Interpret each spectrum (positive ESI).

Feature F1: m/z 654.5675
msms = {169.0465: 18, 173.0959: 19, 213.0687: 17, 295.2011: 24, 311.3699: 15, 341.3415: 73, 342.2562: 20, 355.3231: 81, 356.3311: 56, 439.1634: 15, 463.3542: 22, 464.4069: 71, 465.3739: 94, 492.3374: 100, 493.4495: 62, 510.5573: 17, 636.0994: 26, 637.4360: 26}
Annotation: Ion formula probably C39H76NO6+. (p = 0.57). Retention time: 920 s.
Annotated peaks: 510.5573: C34H72NO+ (C5H4O5 lost) | 464.4069: C29H54NO3+ (C10H22O3 lost) | 356.3311: C25H42N+ | 341.3415: C22H45O2+ | 311.3699: C22H47+ | 173.0959: C12H13O+

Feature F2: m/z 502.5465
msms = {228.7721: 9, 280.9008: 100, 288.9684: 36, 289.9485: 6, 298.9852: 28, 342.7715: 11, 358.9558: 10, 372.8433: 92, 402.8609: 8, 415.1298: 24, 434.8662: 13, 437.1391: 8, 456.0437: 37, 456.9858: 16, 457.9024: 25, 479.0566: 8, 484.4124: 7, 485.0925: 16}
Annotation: Reads as inorganic or metal-containing ion. (p = 0.65). Retention time: 1918 s.

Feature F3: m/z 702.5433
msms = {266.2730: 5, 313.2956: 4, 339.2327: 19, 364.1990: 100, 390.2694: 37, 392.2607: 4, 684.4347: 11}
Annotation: Ion formula probably C39H77NO7P+. (p = 0.69). Retention time: 928 s.

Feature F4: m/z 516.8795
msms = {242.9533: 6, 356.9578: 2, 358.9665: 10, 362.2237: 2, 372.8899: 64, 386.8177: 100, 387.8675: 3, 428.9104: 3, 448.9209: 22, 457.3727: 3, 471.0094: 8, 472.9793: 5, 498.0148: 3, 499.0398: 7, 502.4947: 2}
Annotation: Reads as inorganic or metal-containing ion. (p = 0.65). Retention time: 1907 s.

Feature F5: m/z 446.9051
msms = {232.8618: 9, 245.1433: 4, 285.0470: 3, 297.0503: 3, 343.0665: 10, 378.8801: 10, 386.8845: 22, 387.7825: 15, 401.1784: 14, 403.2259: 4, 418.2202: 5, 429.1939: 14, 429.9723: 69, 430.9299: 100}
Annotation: Reads as inorganic or metal-containing ion. (p = 0.65). Retention time: 1913 s.

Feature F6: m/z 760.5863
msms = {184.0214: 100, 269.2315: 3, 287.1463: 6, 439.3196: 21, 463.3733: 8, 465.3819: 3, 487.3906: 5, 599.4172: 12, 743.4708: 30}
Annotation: Ion formula probably C42H83NO8P+. Retention time: 1105 s.

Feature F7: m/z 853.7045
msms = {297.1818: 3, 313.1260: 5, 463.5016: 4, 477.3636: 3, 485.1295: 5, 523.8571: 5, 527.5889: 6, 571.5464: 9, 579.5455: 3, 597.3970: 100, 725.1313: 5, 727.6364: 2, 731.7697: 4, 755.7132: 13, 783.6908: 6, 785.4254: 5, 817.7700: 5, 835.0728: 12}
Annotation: Ion formula probably C53H93N2O6+. This ion alone may not settle the call. (p = 0.59). Retention time: 1202 s.
Annotated peaks: 463.5016: C31H63N2+

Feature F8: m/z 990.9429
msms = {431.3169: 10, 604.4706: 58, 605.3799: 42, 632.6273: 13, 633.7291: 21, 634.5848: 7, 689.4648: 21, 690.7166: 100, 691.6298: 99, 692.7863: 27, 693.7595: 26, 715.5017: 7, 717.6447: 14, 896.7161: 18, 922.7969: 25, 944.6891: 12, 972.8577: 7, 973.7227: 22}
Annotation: Ion formula probably C63H124NO6+. Retention time: 1708 s.

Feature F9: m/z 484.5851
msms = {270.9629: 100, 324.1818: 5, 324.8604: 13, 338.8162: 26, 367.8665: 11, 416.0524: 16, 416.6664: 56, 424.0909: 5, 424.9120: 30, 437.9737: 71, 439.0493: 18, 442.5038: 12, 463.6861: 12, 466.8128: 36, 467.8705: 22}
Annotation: Reads as inorganic or metal-containing ion. (p = 0.65). Retention time: 1936 s.

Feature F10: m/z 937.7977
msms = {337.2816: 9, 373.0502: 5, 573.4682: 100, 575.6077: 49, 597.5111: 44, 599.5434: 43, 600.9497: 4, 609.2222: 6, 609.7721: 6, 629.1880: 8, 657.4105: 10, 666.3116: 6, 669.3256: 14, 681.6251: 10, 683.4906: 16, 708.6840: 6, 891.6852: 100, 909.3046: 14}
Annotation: Ion formula probably C59H105N2O6+. This ion alone may not settle the call. (p = 0.68). Retention time: 1295 s.
Annotated peaks: 708.6840: C45H90NO4+ | 681.6251: C45H81N2O2+ | 599.5434: C40H71O3+ | 597.5111: C36H69O6+ | 575.6077: C40H79O+ | 573.4682: C35H61N2O4+ | 337.2816: C20H37N2O2+

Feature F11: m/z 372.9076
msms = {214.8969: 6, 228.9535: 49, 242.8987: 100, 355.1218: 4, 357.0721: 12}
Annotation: Reads as inorganic or metal-containing ion. (p = 0.65). Retention time: 1908 s.

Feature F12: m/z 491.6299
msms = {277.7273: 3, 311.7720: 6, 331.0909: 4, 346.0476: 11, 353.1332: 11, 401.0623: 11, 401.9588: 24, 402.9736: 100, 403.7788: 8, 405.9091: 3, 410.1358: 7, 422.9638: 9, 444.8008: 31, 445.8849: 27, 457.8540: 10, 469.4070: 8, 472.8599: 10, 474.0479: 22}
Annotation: Reads as inorganic or metal-containing ion. (p = 0.65). Retention time: 2091 s.

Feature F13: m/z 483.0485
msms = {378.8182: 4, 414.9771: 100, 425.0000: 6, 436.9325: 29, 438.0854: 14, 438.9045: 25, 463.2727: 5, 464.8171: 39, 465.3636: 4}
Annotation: Reads as inorganic or metal-containing ion. (p = 0.65). Retention time: 1932 s.

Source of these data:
Organism: Mus musculus
MS platform: LTQ-FT Thermo Scientific
Method: TG positive mode LC-MS, LTQ ion trap
Material: hepatocyte lipid droplets
Treatment: fed normal chow diet
Genotype: wild type
Title: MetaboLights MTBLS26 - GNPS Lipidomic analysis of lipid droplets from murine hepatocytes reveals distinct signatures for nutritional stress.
Keywords: murine
Repository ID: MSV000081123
